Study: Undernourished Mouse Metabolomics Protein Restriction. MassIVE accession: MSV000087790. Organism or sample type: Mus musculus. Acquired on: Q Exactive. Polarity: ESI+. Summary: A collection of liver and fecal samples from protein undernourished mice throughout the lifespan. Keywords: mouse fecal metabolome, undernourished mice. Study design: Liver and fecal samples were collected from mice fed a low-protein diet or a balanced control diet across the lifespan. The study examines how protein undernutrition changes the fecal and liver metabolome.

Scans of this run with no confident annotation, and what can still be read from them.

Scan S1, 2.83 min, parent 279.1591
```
55.0544 3
57.0700 7 C4H9+
67.0542 24 C5H7+
69.0699 4 C5H9+
79.0539 5 C6H7+
81.0697 35 C6H9+
83.0851 3
93.0698 6 C7H9+
95.0853 25 C7H11+
107.0854 4 C8H11+
109.1011 12 C8H13+
121.0284 3
121.1010 4 C9H13+
123.1167 6 C9H15+
131.0854 2
135.1166 4
136.0751 3
137.1323 4 C10H17+
147.1164 3
149.0231 100 C8H5O3+
159.1166 3
205.0863 3
243.2113 5
261.2203 3
```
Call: [M+H]+ of C16H22O4; a weak lead is Dibutyl phthalate, CCCCOC(=O)c1ccccc1C(=O)OCCCC or something close to it. Class: Benzene and substituted derivatives. (p = 0.66).
Ranked candidates for C16H22O4 [M+H]+: Dibutyl phthalate, CCCCOC(=O)c1ccccc1C(=O)OCCCC 0.66 | Diisobutyl phthalate, CC(C)COC(=O)c1ccccc1C(=O)OCC(C)C 0.06 | not listed 0.28

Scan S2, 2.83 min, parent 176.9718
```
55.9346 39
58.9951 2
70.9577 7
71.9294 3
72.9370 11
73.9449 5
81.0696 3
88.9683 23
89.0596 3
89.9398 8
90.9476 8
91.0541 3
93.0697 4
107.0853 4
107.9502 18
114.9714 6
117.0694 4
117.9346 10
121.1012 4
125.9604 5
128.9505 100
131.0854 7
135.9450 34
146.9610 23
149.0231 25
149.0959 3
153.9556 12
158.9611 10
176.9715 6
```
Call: Likely inorganic or metal-containing ion. (p = 0.80)

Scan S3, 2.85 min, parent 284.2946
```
55.0544 5 C4H7+
57.0700 27 C4H9+
57.0723 4
68.0207 4
69.0698 8 C5H9+
71.0856 11 C5H11+
81.0698 4 C6H9+
83.0854 8 C6H11+
84.0886 4
85.1013 5 C6H13+
88.0755 10 C4H10NO+
89.0595 5
94.8932 4
97.0649 5 C6H9O+
97.1008 4 C7H13+
102.0910 7 C5H12NO+
152.0828 4
248.2454 11
266.2546 5
284.2945 100 precursor
```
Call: Ion C18H38NO+, likely [M+H]+ of C18H37NO; structure open. (p = 0.88)

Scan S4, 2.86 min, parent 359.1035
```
58.0791 3
61.0106 3
72.0443 16 C3H6NO+
85.0642 3
88.0214 22 C3H6NS+
92.0786 3
98.0231 4
99.0552 8 C4H7N2O+
102.0372 4 C4H8NS+
114.0368 3
132.0477 13 C5H10NOS+
142.0858 9 C7H12NO2+
158.0271 4 C6H8NO2S+
159.0585 10 C6H11N2OS+
175.0533 3
179.9606 3
184.0951 6
246.9409 3
261.1263 100 C11H21N2O3S+ (loss of H3PO4)
359.1021 29 precursor
```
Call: [M+H]+ of C11H23N2O7PS, probably Phosphopantetheine, CC(C)(COP(=O)(O)O)C(O)C(=O)NCCC(=O)NCCS. Class: Organic phosphoric acids and derivatives. (p = 0.80).
Ranked candidates for C11H23N2O7PS [M+H]+: Phosphopantetheine, CC(C)(COP(=O)(O)O)C(O)C(=O)NCCC(=O)NCCS 0.80 | not listed 0.20

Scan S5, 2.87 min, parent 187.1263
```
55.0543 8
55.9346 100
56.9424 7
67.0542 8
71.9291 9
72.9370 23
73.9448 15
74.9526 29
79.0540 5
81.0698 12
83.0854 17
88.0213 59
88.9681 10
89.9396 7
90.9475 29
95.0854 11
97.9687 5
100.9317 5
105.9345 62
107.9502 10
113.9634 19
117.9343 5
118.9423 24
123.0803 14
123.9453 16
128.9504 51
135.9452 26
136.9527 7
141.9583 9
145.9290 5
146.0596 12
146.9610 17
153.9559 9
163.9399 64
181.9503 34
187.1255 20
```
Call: Likely inorganic or metal-containing ion. This scan alone may not settle the call. (p = 0.78)

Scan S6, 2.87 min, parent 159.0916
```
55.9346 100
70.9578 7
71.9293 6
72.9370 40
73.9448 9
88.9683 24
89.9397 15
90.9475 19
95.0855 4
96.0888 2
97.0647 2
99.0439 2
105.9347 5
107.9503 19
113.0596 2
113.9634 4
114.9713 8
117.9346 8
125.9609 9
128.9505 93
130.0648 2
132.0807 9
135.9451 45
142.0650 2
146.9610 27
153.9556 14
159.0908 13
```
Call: Likely inorganic or metal-containing ion. (p = 0.80)

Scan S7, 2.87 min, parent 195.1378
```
55.0544 5 C4H7+
57.0701 3
67.0541 13 C5H7+
69.0699 5 C5H9+
71.0490 4 C4H7O+
79.0542 10 C6H7+
81.0333 9 C5H5O+
81.0697 18 C6H9+
83.0855 3
89.0595 100
91.0540 5 C7H7+
93.0696 17 C7H9+
95.0491 6 C6H7O+
95.0854 11 C7H11+
105.0690 4
107.0703 5
107.0853 8 C8H11+ (loss of C4H8O2)
117.0696 4 C9H9+ (loss of C3H10O2)
121.0646 4 C8H9O+ (loss of C4H10O)
121.1009 7 C9H13+ (loss of C3H6O2)
131.0850 7 C10H11+ (loss of C2H8O2)
133.0856 19
133.1010 4 C10H13+ (loss of C2H6O2)
135.0801 4 C9H11O+ (loss of C3H8O)
135.1162 7 C10H15+ (loss of C2H4O2)
138.0662 3
149.0959 6 C10H13O+ (loss of C2H6O)
149.1319 5 C11H17+ (loss of CH2O2)
159.1164 4 C12H15+ (loss of 2 H2O)
176.9710 3
195.1374 5 precursor
```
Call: Ion C12H19O2+, likely [M+H]+ of C12H18O2; structure open. (p = 0.70)

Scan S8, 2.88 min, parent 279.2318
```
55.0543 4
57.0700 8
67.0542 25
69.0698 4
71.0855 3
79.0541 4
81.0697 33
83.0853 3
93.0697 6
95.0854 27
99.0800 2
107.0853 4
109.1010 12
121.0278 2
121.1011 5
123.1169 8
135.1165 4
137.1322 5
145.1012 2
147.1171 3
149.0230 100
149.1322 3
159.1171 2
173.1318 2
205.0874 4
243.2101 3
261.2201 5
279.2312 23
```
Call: Ion formula C18H31O2+; adduct and structure open.
